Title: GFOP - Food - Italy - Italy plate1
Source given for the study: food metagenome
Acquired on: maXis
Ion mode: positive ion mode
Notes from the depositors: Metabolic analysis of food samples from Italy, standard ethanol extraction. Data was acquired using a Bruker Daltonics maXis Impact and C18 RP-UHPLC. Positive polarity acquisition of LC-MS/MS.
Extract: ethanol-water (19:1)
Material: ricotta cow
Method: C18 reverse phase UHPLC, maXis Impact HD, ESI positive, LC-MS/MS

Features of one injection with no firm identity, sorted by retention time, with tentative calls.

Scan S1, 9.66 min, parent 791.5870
m/z 86.0960 / 2, 124.9991 / 2, 146.9796 / 6, 184.0714 / 72, 185.0752 / 5, 502.3295 / 2, 599.4999 / 2, 601.5128 / 2, 621.4833 / 3 = C34H70O7P+, 651.5351 / 17, 652.5353 / 6, 653.5408 / 3, 664.6335 / 3, 745.4767 / 4, 746.4847 / 2, 782.5669 / 6, 788.6157 / 4, 789.6343 / 3, 791.5891 / 100 = C42H84N2O9P+ (precursor).
ID: Ion formula probably C42H84N2O9P+. Estimated probability 0.58.

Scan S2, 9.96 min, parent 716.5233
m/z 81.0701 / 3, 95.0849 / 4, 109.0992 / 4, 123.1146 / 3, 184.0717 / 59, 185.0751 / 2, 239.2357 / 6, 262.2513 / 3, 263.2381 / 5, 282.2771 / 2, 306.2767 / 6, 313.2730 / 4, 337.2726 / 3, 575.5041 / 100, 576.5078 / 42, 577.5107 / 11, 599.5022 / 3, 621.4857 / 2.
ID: Ion formula C39H75NO8P+; adduct and structure open.

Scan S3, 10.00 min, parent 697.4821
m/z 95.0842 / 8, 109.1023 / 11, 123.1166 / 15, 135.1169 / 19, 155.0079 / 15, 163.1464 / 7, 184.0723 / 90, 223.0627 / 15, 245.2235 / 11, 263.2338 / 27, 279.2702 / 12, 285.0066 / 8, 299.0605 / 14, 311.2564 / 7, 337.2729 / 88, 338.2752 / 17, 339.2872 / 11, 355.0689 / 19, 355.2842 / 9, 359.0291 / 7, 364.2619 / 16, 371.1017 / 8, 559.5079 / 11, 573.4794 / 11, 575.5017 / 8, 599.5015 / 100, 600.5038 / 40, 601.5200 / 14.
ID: Mass differences fit H3PO4 to 599.5015. Fragments with one fitting formula: 163.1464 C12H19+, 123.1166 C9H15+, 95.0842 C7H11+. No confident formula. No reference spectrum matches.

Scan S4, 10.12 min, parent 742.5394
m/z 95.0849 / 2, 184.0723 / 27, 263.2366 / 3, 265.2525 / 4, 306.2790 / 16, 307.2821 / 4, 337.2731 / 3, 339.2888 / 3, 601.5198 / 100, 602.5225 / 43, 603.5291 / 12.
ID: Ion formula C41H77NO8P+; adduct and structure open.

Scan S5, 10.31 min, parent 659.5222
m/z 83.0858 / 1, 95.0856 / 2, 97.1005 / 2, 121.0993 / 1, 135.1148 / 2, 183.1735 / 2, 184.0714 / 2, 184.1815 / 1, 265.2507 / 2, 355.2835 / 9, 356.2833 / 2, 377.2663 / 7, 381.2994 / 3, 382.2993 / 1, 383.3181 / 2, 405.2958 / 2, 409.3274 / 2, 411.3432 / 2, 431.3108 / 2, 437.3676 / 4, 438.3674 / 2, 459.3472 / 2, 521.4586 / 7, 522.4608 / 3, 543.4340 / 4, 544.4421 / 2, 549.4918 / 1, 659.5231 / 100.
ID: Fragments with one fitting formula: 97.1005 C7H13+, 95.0856 C7H11+, 83.0858 C6H11+. No confident formula. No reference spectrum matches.

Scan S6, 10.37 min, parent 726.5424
m/z 81.0708 / 5, 95.0827 / 8, 109.1022 / 8, 137.1288 / 7, 148.9944 / 9, 184.0712 / 62, 263.2379 / 9, 265.2503 / 7 = C18H33O+, 292.2958 / 5, 306.2781 / 5 = C20H36NO+, 307.2772 / 5, 313.2753 / 6, 337.2729 / 73 = C21H37O3+, 338.2771 / 20, 339.2881 / 11 = C21H39O3+, 390.2740 / 11, 542.4929 / 5, 575.5096 / 7 = C34H72O4P+, 585.5322 / 10 = C36H74O3P+, 586.5263 / 5 = C35H73NO3P+, 589.5179 / 100 = C38H69O4+, 590.5221 / 19, 599.5049 / 6, 603.5335 / 5 = C39H71O4+, 659.5260 / 5, 668.4968 / 6 = C38H71NO6P+ (C3H6O lost), 723.5114 / 7, 723.5583 / 6.
ID: C41H77NO7P+; most likely C41H76NO7P as [M+H]+. No structure assigned. Likely class: Glycerophospholipids. Estimated probability 0.90.

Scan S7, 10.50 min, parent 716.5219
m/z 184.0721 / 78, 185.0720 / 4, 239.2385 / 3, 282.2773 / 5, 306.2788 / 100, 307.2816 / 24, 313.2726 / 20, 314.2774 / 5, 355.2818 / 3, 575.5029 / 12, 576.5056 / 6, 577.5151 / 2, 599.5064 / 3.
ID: Ion formula C39H75NO8P+; adduct and structure open.

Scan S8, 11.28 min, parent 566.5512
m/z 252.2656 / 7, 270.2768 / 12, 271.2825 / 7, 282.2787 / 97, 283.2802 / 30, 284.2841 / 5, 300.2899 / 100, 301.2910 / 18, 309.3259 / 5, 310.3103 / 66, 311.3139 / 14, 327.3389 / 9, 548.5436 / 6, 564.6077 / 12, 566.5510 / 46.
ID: Ion formula probably C36H72NO3+. The call may need more than this one scan.

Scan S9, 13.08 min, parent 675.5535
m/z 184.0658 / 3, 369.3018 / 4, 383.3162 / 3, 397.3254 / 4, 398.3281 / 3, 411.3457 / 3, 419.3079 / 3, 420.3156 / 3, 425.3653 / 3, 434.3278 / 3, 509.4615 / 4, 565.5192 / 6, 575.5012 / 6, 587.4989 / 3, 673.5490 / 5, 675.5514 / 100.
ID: Ion formula probably C40H76NaO6+.

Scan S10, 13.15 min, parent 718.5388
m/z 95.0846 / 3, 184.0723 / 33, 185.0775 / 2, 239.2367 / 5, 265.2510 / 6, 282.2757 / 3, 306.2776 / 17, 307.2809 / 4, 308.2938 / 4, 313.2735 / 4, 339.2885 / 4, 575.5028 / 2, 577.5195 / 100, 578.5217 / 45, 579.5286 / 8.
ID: Ion formula C39H77NO8P+; adduct and structure open.
